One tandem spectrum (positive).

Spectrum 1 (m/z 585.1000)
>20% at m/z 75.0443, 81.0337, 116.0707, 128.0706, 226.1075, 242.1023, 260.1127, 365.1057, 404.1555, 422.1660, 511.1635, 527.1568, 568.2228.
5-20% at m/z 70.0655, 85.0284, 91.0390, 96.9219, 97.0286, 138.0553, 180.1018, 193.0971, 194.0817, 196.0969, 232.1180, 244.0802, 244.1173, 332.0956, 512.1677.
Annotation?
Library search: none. No confident formula. By mass alone: 138.0553 C7H8NO2+, 116.0707 C5H10NO2+, 97.0286 C5H5O2+, 91.0390 C3H7O3+, 85.0284 C4H5O2+, 81.0337 C5H5O+, 75.0443 C3H7O2+, 70.0655 C4H8N+. Commonly read as 70.0655 (proline immonium), though other structures fit. tR 0.3 min.

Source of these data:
Sample origin: Homo sapiens
Mass spectrometer: Q Exactive
Material: feces
Time: day 6
Method: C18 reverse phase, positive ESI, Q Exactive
Extract: ethanol-water (9:1)
Keywords: SEED, untargeted metabolomics, fecal
Repository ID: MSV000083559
